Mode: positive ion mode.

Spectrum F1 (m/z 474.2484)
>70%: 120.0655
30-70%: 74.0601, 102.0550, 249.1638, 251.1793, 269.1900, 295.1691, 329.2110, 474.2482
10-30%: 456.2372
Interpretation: Main product ions: 329.2110 C21H29O3+, 120.0655 C4H10NO3+. Tentative composition C26H36NO7+. Estimated probability 0.85. Retention time: 4.8 min.

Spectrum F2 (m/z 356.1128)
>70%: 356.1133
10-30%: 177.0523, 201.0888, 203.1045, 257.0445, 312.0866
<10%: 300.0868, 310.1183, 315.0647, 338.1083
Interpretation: Tentative composition C19H18NO6+. This ion alone may not settle the call. Retention time: 4.9 min.

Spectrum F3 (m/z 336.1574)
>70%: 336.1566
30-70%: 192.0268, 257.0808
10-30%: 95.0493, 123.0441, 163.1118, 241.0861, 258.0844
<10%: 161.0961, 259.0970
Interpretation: Low-mass fragments fit 163.1118 C11H15O+, 123.0441 C7H7O2+, 95.0493 C6H7O+. Retention time: 4.9 min.

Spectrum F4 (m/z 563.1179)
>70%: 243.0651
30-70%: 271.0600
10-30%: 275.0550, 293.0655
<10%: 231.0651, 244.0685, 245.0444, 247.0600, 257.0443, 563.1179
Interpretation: Assigned ions: 275.0550 C14H11O6+, 271.0600 C15H11O5+, 243.0651 C14H11O4+. Tentative composition C29H23O12+. Estimated probability 0.68. Retention time: 4.9 min.

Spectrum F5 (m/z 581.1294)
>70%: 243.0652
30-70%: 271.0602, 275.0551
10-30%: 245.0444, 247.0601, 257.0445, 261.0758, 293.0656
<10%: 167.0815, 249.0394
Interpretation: Tentative composition C29H25O13+. Estimated probability 0.81. Retention time: 4.9 min.

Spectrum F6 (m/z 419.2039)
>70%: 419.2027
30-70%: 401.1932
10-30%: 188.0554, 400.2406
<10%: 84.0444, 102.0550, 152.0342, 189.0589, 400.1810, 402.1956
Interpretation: Composition C21H32NaO7+; not identified further. A better scan would help confirm this. Retention time: 4.9 min.

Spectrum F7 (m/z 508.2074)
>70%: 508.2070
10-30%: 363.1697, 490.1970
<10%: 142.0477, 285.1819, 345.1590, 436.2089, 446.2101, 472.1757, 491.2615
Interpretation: Ranked ion formulas (unconfirmed): C24H36ClNNaO7+ (score 0.08, explains 78%). Precursor loses H2O to 490.1970. Retention time: 4.9 min.

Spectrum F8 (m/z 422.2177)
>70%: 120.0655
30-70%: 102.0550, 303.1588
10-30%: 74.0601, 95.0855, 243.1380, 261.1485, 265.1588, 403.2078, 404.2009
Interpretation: Peaks explained: 303.1588 C18H23O4+, 120.0655 C4H10NO3+, 102.0550 C4H8NO2+. Ion C22H32NO7+, likely [M+H]+ of C22H31NO7; structure open. Likely class: Carboxylic acids and derivatives. Estimated probability 0.81. Retention time: 4.9 min.

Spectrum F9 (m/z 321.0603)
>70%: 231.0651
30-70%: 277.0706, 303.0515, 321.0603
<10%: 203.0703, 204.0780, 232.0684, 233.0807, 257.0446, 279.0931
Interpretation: Fragment formulas: 277.0706 C14H13O6+, 231.0651 C13H11O4+. Tentatively alternarian acid, COc1cc(O)c(C(=O)O)c(-c2c(C)cc(C(=O)O)oc2=O)c1 or a related isomer (C15H12O8, [M+H]+). Estimated probability 0.55. Retention time: 5.0 min.
Candidates for C15H12O8 [M+H]+, with the chance of each: alternarian acid, COc1cc(O)c(C(=O)O)c(-c2c(C)cc(C(=O)O)oc2=O)c1, p=0.10; Alternatain B, COc1cc(O)c(C(=O)O)c(-c2cc(=O)oc(C(=O)O)c2C)c1, p=0.05; none of these, p=0.85

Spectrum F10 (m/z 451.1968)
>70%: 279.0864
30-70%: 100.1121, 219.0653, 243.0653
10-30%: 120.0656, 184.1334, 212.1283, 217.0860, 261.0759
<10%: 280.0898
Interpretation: Tentative composition C23H31O9+. This ion alone may not settle the call. Estimated probability 0.54. Retention time: 5.0 min.

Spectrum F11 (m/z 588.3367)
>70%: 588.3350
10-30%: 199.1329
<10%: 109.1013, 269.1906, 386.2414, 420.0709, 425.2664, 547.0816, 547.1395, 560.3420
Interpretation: Ion C28H47N5NaO7+, likely [M+Na]+ of C28H47N5O7; structure open. A better scan would help confirm this. Estimated probability 0.87. Retention time: 5.0 min.

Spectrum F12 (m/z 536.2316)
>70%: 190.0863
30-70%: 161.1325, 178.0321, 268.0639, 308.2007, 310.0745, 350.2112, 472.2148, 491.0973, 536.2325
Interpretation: Fragment formulas: 308.2007 C21H26NO+, 190.0863 C11H12NO2+. Tentative composition C27H38NO8S+. Estimated probability 0.77. Retention time: 5.0 min.

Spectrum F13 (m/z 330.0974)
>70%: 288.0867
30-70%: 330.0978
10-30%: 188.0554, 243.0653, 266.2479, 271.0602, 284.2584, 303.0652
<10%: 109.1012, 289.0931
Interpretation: Fragment formulas: 288.0867 C15H14NO5+, 271.0602 C15H11O5+. Ion C17H16NO6+, likely [M+H]+ of C17H15NO6; structure open. Estimated probability 0.84. Retention time: 5.0 min.

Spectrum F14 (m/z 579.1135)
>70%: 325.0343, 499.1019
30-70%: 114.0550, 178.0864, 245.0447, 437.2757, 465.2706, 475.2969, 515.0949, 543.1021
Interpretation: Low-mass fragments fit 114.0550 C5H8NO2+. Retention time: 5.0 min.

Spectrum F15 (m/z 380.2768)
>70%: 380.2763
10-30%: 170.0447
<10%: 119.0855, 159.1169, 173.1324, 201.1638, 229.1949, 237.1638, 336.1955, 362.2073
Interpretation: Composition C20H39NNaO4+; not identified further. This ion alone may not settle the call. Estimated probability 0.97. Retention time: 5.0 min.

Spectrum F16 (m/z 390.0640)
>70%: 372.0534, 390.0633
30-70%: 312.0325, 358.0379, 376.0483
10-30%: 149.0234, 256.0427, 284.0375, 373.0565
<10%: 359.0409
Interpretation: Ion C18H16NO7S+, likely [M+H]+ of C18H15NO7S; structure open. Estimated probability 0.81. Retention time: 5.1 min.

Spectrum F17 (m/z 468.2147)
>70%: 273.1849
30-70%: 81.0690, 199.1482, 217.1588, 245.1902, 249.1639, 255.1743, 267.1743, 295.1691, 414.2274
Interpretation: Ranked ion formulas (unconfirmed): C23H35NO7P+ (score 0.22, explains 90%). Retention time: 5.1 min.

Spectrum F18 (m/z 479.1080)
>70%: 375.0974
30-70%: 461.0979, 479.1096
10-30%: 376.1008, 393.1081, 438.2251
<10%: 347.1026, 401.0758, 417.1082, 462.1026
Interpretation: Reads as iron adduct ion (FeC17H29NO11+). Estimated probability 0.63. Retention time: 5.1 min.

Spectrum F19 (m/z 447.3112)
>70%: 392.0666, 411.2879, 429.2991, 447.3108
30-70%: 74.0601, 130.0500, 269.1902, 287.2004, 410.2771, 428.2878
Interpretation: Main product ions: 429.2991 C27H41O4+, 287.2004 C19H27O2+, 269.1902 C19H25O+. Composition C27H43O5+; not identified further. Retention time: 5.1 min.

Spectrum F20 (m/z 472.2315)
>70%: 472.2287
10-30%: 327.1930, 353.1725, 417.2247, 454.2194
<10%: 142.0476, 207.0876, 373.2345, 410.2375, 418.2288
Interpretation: Ion C24H35NNaO7+, likely [M+Na]+ of C24H35NO7; structure open. Estimated probability 0.87. Retention time: 5.1 min.

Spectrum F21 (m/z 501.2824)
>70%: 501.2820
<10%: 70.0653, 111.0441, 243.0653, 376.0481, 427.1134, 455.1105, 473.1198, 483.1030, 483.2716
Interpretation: Precursor loses H2O to 483.2716. Low-mass fragments fit 111.0441 C6H7O2+, 70.0653 C4H8N+. Often a marker: 70.0653 (proline immonium); isomers are possible. Retention time: 5.2 min.

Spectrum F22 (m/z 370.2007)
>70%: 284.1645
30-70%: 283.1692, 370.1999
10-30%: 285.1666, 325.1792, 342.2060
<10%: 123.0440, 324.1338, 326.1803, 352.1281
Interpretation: Peaks explained: 342.2060 C21H28NO3+, 325.1792 C21H25O3+, 284.1645 C18H22NO2+, 283.1692 C19H23O2+, 123.0440 C7H7O2+. Tentative composition C22H28NO4+. Estimated probability 0.63. Retention time: 5.2 min.

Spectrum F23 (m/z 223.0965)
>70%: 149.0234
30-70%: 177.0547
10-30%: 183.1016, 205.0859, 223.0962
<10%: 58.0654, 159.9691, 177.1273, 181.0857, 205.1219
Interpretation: Peaks explained: 205.0859 C12H13O3+, 181.0857 C10H13O3+, 177.0547 C10H9O3+, 149.0234 C8H5O3+. Tentatively Diethyl phthalate, CCOC(=O)c1ccccc1C(=O)OCC (C12H14O4, [M+H]+). Estimated probability 0.65. Retention time: 5.2 min.
Candidates for C12H14O4 [M+H]+, with the chance of each: Diethyl phthalate, CCOC(=O)c1ccccc1C(=O)OCC, p=0.65; none of these, p=0.35

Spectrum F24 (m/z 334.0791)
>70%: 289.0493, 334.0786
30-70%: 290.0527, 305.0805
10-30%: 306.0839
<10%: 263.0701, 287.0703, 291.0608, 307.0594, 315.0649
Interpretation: Tentative composition C20H13O5+. What was isolated is the M+1 isotope of that ion. Estimated probability 0.80. Retention time: 5.2 min.

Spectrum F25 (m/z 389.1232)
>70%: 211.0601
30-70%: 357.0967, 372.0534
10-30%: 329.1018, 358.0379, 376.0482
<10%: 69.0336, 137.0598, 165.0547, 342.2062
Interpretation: [M+H]+ of C20H20O8, probably 3-O-methylfunicone, CC=Cc1occ(C(=O)c2c(OC)cc(OC)cc2C(=O)OC)c(=O)c1OC. Estimated probability 0.75. Retention time: 5.2 min.
Candidates for C20H20O8 [M+H]+, with the chance of each: 3-O-methylfunicone, CC=Cc1occ(C(=O)c2c(OC)cc(OC)cc2C(=O)OC)c(=O)c1OC, p=0.75; COC(=O)c1cc(OC)c(C2OC(=O)c3c(OC)cc(OC)cc32)c(OC)c1, p=0.06; COC(=O)c1c(OC)cc2c(c1C)Oc1cc(OC)c(OC)c(C)c1C(=O)O2, p=0.04; none of these, p=0.15

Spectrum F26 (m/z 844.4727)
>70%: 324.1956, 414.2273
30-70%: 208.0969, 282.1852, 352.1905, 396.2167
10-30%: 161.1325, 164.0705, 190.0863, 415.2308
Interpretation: Tentative composition C48H66N3O10+. This ion alone may not settle the call. Estimated probability 0.63. Retention time: 5.2 min.

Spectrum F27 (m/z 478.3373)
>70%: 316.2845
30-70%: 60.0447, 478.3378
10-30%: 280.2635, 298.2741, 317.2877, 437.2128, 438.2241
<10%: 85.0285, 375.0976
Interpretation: Fragments: 316.2845 C18H38NO3+, 60.0447 C2H6NO+. A weak lead: HexCer 18:0;O2, C24H47NO8, [M+H]+. Estimated probability 0.59. Retention time: 5.3 min.

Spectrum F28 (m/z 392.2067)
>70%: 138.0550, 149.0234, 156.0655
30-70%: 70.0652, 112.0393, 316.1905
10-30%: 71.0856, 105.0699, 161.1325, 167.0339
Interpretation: Main product ions: 149.0234 C8H5O3+, 138.0550 C7H8NO2+. Ion C21H30NO6+, likely [M+H]+ of C21H29NO6; structure open. Estimated probability 0.82. Retention time: 5.3 min.

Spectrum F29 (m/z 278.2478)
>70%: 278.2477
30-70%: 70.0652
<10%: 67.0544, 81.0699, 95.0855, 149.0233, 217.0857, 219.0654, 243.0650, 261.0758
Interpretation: Fragment formulas: 95.0855 C7H11+, 81.0699 C6H9+, 70.0652 C4H8N+, 67.0544 C5H7+. Ion C18H32NO+, likely [M+H]+ of C18H31NO; structure open. Estimated probability 0.84. Retention time: 5.3 min.

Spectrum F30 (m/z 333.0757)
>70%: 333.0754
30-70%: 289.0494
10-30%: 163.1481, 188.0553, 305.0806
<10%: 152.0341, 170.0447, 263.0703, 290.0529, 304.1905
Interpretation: Ion C20H13O5+, likely [M+H]+ of C20H12O5; structure open. Estimated probability 0.76. Retention time: 5.4 min.

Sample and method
Source: Alternaria
Instrument: Q Exactive
Sample: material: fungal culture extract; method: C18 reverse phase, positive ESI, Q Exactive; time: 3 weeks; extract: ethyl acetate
Data set: Chemical and Genetic Fungal Diversity
